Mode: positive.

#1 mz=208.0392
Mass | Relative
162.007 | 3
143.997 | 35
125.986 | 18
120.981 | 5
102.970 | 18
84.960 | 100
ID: Probably not a sample metabolite as such: calcium adduct ion, CaC7H10N3O2+. Confidence 0.80. Eluted at 401 s.

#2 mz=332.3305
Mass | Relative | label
332.331 | 100 | C23H42N+ (precursor)
241.272 | 1 | 
240.268 | 25 | C16H34N+ loss of C7H8
149.060 | 9 | 
119.085 | 2 | 
109.101 | 1 | 
95.086 | 1 | 
91.054 | 50 | C7H7+
81.070 | 1 | 
58.066 | 23 | C3H8N+
ID: Likely Benzyl-dimethyl-tetradecylammonium, CCCCCCCCCCCCCC[N+](C)(C)Cc1ccccc1 or a close isomer (C23H42N, [M]+). Likely class: Benzene and substituted derivatives. Confidence 0.77. Eluted at 403 s.
Ranked candidates for C23H42N [M]+: Benzyl-dimethyl-tetradecylammonium, CCCCCCCCCCCCCC[N+](C)(C)Cc1ccccc1 77% | not listed 23%

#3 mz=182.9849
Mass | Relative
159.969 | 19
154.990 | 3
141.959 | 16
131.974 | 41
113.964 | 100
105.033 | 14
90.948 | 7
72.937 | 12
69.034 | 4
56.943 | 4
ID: Likely inorganic or metal-containing ion. Confidence 0.80. Eluted at 404 s.

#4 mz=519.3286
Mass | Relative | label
519.329 | 100 | C28H48NaO7+ (precursor)
473.325 | 2 | C27H46NaO5+ loss of CH2O2
420.674 | 2 | 
393.298 | 17 | C22H42NaO4+
241.215 | 2 | 
90.976 | 2 | 
63.914 | 1 | 
58.040 | 1 | 
ID: Tentative composition C28H48NaO7+. Confidence 0.71. Eluted at 404 s.
Ranked candidates for C28H48O7 [M+Na]+: 25-Hydroxy-24-epi-brassinolide, CC(C(O)C(O)C(C)C(C)(C)O)C1CCC2C3COC(=O)C4CC(O)C(O)CC4(C)C3CCC12C 9% | 26-hydroxybrassinolide, CC(CO)C(C)C(O)C(O)C(C)C1CCC2C3COC(=O)C4CC(O)C(O)CC4(C)C3CCC12C 3% | not listed 88%

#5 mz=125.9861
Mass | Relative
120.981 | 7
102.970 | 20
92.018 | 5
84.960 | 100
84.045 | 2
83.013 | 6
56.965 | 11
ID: Probably not a sample metabolite as such: calcium adduct ion, CaC3H4NO2+. Confidence 0.65. Eluted at 406 s.

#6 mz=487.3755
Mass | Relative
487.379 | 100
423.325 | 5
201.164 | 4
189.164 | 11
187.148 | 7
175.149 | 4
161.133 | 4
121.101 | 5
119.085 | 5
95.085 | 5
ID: By mass alone: 161.133 C12H17+, 121.101 C9H13+, 119.085 C9H11+, 95.085 C7H11+. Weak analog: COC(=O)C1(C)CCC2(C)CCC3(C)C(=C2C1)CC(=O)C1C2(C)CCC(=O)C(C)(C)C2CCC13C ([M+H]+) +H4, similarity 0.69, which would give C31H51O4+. Eluted at 409 s.

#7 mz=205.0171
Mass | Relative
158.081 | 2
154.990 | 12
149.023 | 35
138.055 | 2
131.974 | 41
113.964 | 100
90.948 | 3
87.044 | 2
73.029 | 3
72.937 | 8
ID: Likely inorganic or metal-containing ion. Confidence 0.80. Eluted at 410 s.

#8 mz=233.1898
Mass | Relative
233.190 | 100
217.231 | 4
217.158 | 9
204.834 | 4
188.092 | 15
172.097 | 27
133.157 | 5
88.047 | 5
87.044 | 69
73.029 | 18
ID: The ion is C16H25O+. A better scan would help confirm this. Some main peaks are unassigned, so the spectrum may be mixed. Eluted at 410 s.

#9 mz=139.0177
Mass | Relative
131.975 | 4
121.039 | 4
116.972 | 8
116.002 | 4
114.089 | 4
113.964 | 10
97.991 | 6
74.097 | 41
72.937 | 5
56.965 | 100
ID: Likely inorganic or metal-containing ion. Confidence 0.80. Eluted at 412 s.

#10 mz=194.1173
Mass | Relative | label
194.118 | 100 | C11H16NO2+ (precursor)
136.048 | 2 | 
135.044 | 56 | C8H7O2+ loss of C3H9N
116.968 | 3 | 
112.967 | 2 | 
111.968 | 2 | 
107.049 | 3 | C7H7O+ loss of C4H9NO
58.066 | 17 | C3H8N+
ID: Tentatively (4-carboxyphenyl)methyl-trimethylazanium, C[N+](C)(C)Cc1ccc(C(=O)O)cc1 (C11H16NO2, [M]+). Confidence 0.58. Eluted at 413 s.
Ranked candidates for C11H16NO2 [M]+: (4-carboxyphenyl)methyl-trimethylazanium, C[N+](C)(C)Cc1ccc(C(=O)O)cc1 58% | (3-carboxyphenyl)methyl-trimethylazanium, C[N+](C)(C)Cc1cccc(C(=O)O)c1 6% | not listed 36%

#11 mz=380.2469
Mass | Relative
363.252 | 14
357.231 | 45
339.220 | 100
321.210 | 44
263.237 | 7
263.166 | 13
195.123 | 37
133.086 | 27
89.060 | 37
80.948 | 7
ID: By mass alone: 133.086 C6H13O3+, 89.060 C4H9O2+. Commonly read as 133.086 (polyethylene glycol unit), 89.060 (polyethylene glycol unit), though other structures fit. Eluted at 415 s.

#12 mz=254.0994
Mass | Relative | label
254.100 | 16 | C10H17NNaO5+ (precursor)
194.079 | 4 | C8H13NNaO3+ loss of C2H4O2
186.112 | 12 | C9H16NO3+ loss of CHNaO2
173.099 | 4 | 
172.097 | 100 | C8H14NO3+ loss of C2H3NaO2
101.060 | 9 | C5H9O2+
87.044 | 70 | C4H7O2+
86.060 | 2 | 
ID: Tentatively 2-[acetyl(2-acetyloxyethyl)amino]ethyl acetate, CC(=O)OCCN(CCOC(C)=O)C(C)=O (C10H17NO5, [M+Na]+). Likely class: Carboxylic acids and derivatives. Confidence 0.65. Eluted at 417 s.
Ranked candidates for C10H17NO5 [M+Na]+: 2-[acetyl(2-acetyloxyethyl)amino]ethyl acetate, CC(=O)OCCN(CCOC(C)=O)C(C)=O 65% | not listed 35%

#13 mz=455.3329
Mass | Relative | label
455.335 | 100 | C24H48NaO6+ (precursor)
346.079 | 3 | 
343.896 | 3 | 
339.308 | 3 | 
306.754 | 3 | 
232.081 | 3 | 
147.817 | 3 | 
115.037 | 25 | C3H8NaO3+
89.060 | 4 | 
ID: The ion is C24H48NaO6+. A better scan would help confirm this. Confidence 0.91. Eluted at 418 s.

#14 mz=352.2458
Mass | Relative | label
210.110 | 20 | C9H17NNaO3+
194.115 | 67 | C9H17NNaO2+
180.101 | 4 | 
165.113 | 23 | C7H17O4+
150.089 | 18 | C7H13NNaO+
136.073 | 6 | C6H11NNaO+
94.026 | 20 | C3H5NNaO+
90.977 | 17 | 
81.019 | 100 | CH5O4+
80.948 | 17 | 
ID: Ion C18H35NNaO4+, likely [M+Na]+ of C18H35NO4; structure open. Confidence 0.77. Eluted at 418 s.
Ranked candidates for C18H35NO4 [M+Na]+: CCCCCCCCC1OOC(CCCCCCCC(N)=O)O1 (in silico) 19% | not listed 81%

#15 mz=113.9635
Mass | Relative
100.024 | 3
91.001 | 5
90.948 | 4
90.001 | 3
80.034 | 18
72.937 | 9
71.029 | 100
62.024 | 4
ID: Probably not a sample metabolite as such: iron adduct ion, FeC2H4NO+. A better scan would help confirm this. Confidence 0.95. Eluted at 419 s.

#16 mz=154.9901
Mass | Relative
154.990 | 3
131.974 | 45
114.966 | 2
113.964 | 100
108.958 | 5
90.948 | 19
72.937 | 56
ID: Likely inorganic or metal-containing ion. Confidence 0.80. Eluted at 420 s.

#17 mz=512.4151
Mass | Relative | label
495.387 | 4 | 
327.200 | 4 | 
177.112 | 12 | C8H17O4+
133.086 | 49 | C6H13O3+
90.976 | 2 | 
89.060 | 100 | C4H9O2+
85.101 | 15 | C6H13+
73.065 | 2 | 
71.086 | 20 | C5H11+
57.070 | 21 | C4H9+
ID: Tentatively Dodecylheptaglycol, CCCCCCCCCCCCOCCOCCOCCOCCOCCOCCOCCO or a related isomer (C26H54O8, [M+NH4]+). Likely class: Organooxygen compounds. Confidence 0.53. Eluted at 420 s.
Ranked candidates for C26H54O8 [M+NH4]+: Dodecylheptaglycol, CCCCCCCCCCCCOCCOCCOCCOCCOCCOCCOCCO 53% | not listed 47%

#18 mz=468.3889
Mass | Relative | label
451.365 | 13 | 
283.175 | 12 | C12H27O7+
222.264 | 2 | 
177.113 | 12 | 
133.086 | 51 | 
89.060 | 100 | 
85.101 | 18 | C6H13+
73.065 | 3 | 
71.086 | 21 | C5H11+
57.070 | 23 | C4H9+
ID: Tentatively Hexaethylene glycol monododecyl ether, CCCCCCCCCCCCOCCOCCOCCOCCOCCOCCO or a related isomer (C24H50O7, [M+NH4]+). Likely class: Organooxygen compounds. Confidence 0.56. Eluted at 422 s.
Ranked candidates for C24H50O7 [M+NH4]+: Hexaethylene glycol monododecyl ether, CCCCCCCCCCCCOCCOCCOCCOCCOCCOCCO 56% | not listed 44%

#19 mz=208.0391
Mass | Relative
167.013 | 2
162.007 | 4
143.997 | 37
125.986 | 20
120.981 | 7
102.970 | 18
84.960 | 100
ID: Probably not a sample metabolite as such: calcium adduct ion, CaC7H10N3O2+. Confidence 0.80. Eluted at 423 s.

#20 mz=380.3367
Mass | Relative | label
363.311 | 28 | C20H43O5+ loss of NH3
195.123 | 28 | C8H19O5+
177.112 | 7 | 
151.096 | 6 | C6H15O4+
133.086 | 38 | 
107.070 | 7 | C4H11O3+
89.060 | 100 | 
85.101 | 15 | C6H13+
71.086 | 23 | C5H11+
57.070 | 24 | C4H9+
ID: Likely 3,6,9,12-Tetraoxatetracosan-1-ol, CCCCCCCCCCCCOCCOCCOCCOCCO or a close isomer (C20H42O5, [M+NH4]+). Likely class: Organooxygen compounds. Confidence 0.80. Eluted at 423 s.
Ranked candidates for C20H42O5 [M+NH4]+: 3,6,9,12-Tetraoxatetracosan-1-ol, CCCCCCCCCCCCOCCOCCOCCOCCO 80% | 2-[2-[2-[2-(5-methylundecoxy)ethoxy]ethoxy]ethoxy]ethanol, CCCCCCC(C)CCCCOCCOCCOCCOCCO 5% | not listed 15%

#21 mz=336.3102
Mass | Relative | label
319.283 | 12 | C18H39O4+ loss of NH3
151.096 | 63 | C6H15O4+
133.086 | 28 | 
99.117 | 3 | 
90.976 | 4 | 
89.060 | 100 | 
85.101 | 17 | C6H13+
80.948 | 13 | 
71.086 | 21 | C5H11+
57.070 | 24 | C4H9+
ID: Tentatively Triethylene Glycol Monododecyl Ether, CCCCCCCCCCCCOCCOCCOCCO or a related isomer (C18H38O4, [M+NH4]+). Likely class: Organooxygen compounds. Confidence 0.70. Eluted at 424 s.
Ranked candidates for C18H38O4 [M+NH4]+: Triethylene Glycol Monododecyl Ether, CCCCCCCCCCCCOCCOCCOCCO 70% | 2-[2-[2-(10-methylundecoxy)ethoxy]ethoxy]ethanol, CC(C)CCCCCCCCCOCCOCCOCCO 6% | 2-[2-[2-(3-methylundecoxy)ethoxy]ethoxy]ethanol, CCCCCCCCC(C)CCOCCOCCOCCO 5% | 2-[2-[2-(9-methylundecoxy)ethoxy]ethoxy]ethanol, CCC(C)CCCCCCCCOCCOCCOCCO 4% | 2-[2-[2-(5-methylundecoxy)ethoxy]ethoxy]ethanol, CCCCCCC(C)CCCCOCCOCCOCCO 3% | not listed 12%

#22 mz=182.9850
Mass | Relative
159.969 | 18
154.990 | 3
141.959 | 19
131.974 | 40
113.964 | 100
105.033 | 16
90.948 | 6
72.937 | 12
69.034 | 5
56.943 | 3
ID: Likely inorganic or metal-containing ion. Confidence 0.80. Eluted at 427 s.

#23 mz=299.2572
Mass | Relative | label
123.117 | 43 | C9H15+
109.101 | 66 | C8H13+
97.101 | 77 | C7H13+
95.086 | 99 | C7H11+
83.086 | 69 | C6H11+
81.070 | 100 | C6H9+
71.086 | 93 | C5H11+
69.070 | 75 | C5H9+
67.054 | 46 | C5H7+
57.070 | 74 | C4H9+
ID: Ion C18H35O3+, likely [M+H]+ of C18H34O3; structure open. Likely class: Fatty Acyls. Confidence 0.83. Eluted at 427 s.
Ranked candidates for C18H34O3 [M+H]+: 9-Oxooctadecanoic acid, CCCCCCCCCC(=O)CCCCCCCC(=O)O 30% | 10-Oxooctadecanoic acid, CCCCCCCCC(=O)CCCCCCCCC(=O)O 5% | FA 18:1+1O, CCCCCCCCC1OC1CCCCCCCC(=O)O 4% | not listed 61%

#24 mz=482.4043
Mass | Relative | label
465.380 | 5 | C25H53O7+ loss of NH3
288.922 | 5 | 
283.174 | 38 | C12H27O7+
177.112 | 15 | 
133.086 | 71 | 
90.977 | 13 | 
89.060 | 100 | 
85.101 | 28 | C6H13+
71.086 | 36 | C5H11+
57.070 | 32 | C4H9+
ID: Ion C25H56NO7+, likely [M+NH4]+ of C25H52O7; structure open. Likely class: Organooxygen compounds. Confidence 0.88. Eluted at 428 s.
Ranked candidates for C25H52O7 [M+NH4]+: CCCCCCCCCCCCCOCCOCCOCCOCCOCCOCCO 28% | CCCCCCCCCCCC(C)OCCOCCOCCOCCOCCOCCO (in silico) 6% | not listed 66%

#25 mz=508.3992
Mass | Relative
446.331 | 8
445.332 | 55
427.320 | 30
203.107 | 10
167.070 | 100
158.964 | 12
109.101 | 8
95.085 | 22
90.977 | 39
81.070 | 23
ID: By mass alone: 109.101 C8H13+, 95.085 C7H11+, 81.070 C6H9+. Eluted at 430 s.

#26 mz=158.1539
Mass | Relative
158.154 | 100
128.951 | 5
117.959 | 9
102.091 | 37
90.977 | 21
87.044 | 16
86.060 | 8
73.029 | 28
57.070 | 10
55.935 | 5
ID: Tentative composition C9H20NO+. Eluted at 430 s.

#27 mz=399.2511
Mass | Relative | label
311.295 | 18 | 
299.162 | 40 | C12H28O6P+
199.073 | 100 | C6H16O5P+
129.054 | 23 | C6H9O3+
121.102 | 18 | C9H13+
111.044 | 18 | C6H7O2+
101.096 | 22 | C6H13O+
90.977 | 36 | 
71.086 | 39 | C5H11+
57.070 | 68 | C4H9+
ID: Likely Tri(butoxyethyl)phosphate, CCCCOCCOP(=O)(OCCOCCCC)OCCOCCCC (C18H39O7P, [M+H]+). Likely class: Organic phosphoric acids and derivatives. Confidence 0.75. Eluted at 432 s.
Ranked candidates for C18H39O7P [M+H]+: Tri(butoxyethyl)phosphate, CCCCOCCOP(=O)(OCCOCCCC)OCCOCCCC 75% | not listed 25%

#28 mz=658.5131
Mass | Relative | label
615.833 | 5 | 
177.113 | 11 | C8H17O4+
133.086 | 67 | C6H13O3+
89.060 | 100 | C4H9O2+
87.044 | 6 | C4H7O2+
71.086 | 7 | C5H11+
57.071 | 7 | C4H9+
ID: Ion C33H72NO11+, likely [M+NH4]+ of C33H68O11; structure open. Likely class: Organooxygen compounds. Confidence 0.78. Eluted at 433 s.
Ranked candidates for C33H68O11 [M+NH4]+: C13-Alcohol-10-ethoxylate, CCCCCCCCCCCCCOCCOCCOCCOCCOCCOCCOCCOCCOCCOCCO 23% | CCCCCCCCCCCC(C)OCCOCCOCCOCCOCCOCCOCCOCCOCCOCCO 20% | CC(C)CCCCCCCCCCOCCOCCOCCOCCOCCOCCOCCOCCOCCOCCO 5% | not listed 52%

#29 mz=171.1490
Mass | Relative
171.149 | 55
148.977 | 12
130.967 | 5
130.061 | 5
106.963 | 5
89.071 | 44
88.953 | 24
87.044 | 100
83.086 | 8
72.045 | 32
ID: Ion C9H19N2O+, likely [M+H]+ of C9H18N2O; structure open. Some main peaks are unassigned, so the spectrum may be mixed. Eluted at 434 s.

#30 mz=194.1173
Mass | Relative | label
194.118 | 100 | C11H16NO2+ (precursor)
136.048 | 3 | 
135.044 | 56 | C8H7O2+ loss of C3H9N
116.968 | 3 | 
112.967 | 1 | 
111.968 | 2 | 
107.049 | 2 | C7H7O+ loss of C4H9NO
58.066 | 18 | C3H8N+
ID: Tentatively (4-carboxyphenyl)methyl-trimethylazanium, C[N+](C)(C)Cc1ccc(C(=O)O)cc1 (C11H16NO2, [M]+). Confidence 0.58. Eluted at 435 s.
Ranked candidates for C11H16NO2 [M]+: (4-carboxyphenyl)methyl-trimethylazanium, C[N+](C)(C)Cc1ccc(C(=O)O)cc1 58% | (3-carboxyphenyl)methyl-trimethylazanium, C[N+](C)(C)Cc1cccc(C(=O)O)c1 6% | not listed 36%

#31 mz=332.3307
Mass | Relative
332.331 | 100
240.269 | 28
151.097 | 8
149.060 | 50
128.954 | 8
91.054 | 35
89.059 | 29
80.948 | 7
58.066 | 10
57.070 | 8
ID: The ion is C23H42N+. Eluted at 435 s.

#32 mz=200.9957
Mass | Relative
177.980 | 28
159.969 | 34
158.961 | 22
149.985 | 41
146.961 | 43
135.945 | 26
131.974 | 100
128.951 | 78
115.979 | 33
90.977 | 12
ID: Likely inorganic or metal-containing ion. Confidence 0.80. Eluted at 436 s.

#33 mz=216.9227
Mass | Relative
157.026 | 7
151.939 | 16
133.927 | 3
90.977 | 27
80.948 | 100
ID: Probably not a sample metabolite as such: salt cluster ion, C2H2O4ClNa4+. Confidence 0.97. Eluted at 437 s.

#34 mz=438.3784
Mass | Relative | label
421.350 | 6 | C23H49O6+ loss of NH3
239.149 | 60 | C10H23O6+
177.112 | 12 | 
151.096 | 5 | C6H15O4+
133.086 | 66 | 
90.977 | 6 | 
89.060 | 100 | 
85.101 | 10 | C6H13+
71.086 | 10 | C5H11+
57.070 | 13 | C4H9+
ID: Ion C23H52NO6+, likely [M+NH4]+ of C23H48O6; structure open. Likely class: Organooxygen compounds. Confidence 0.89. Eluted at 438 s.
Ranked candidates for C23H48O6 [M+NH4]+: 2-[2-[2-[2-(2-tridecoxyethoxy)ethoxy]ethoxy]ethoxy]ethanol, CCCCCCCCCCCCCOCCOCCOCCOCCOCCO 13% | CCCCCCCCCCCC(C)OCCOCCOCCOCCOCCO (in silico) 8% | CCCCCCCC(CCCCC)OCCOCCOCCOCCOCCO 3% | not listed 76%

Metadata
Organism or sample type: Mus musculus
MS platform: Q Exactive
Preparation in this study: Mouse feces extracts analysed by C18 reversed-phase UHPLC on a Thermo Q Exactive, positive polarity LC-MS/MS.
Genotype: wild type
Material: feces
Medium: low-fat diet
Dataset: SEED - Fpr1
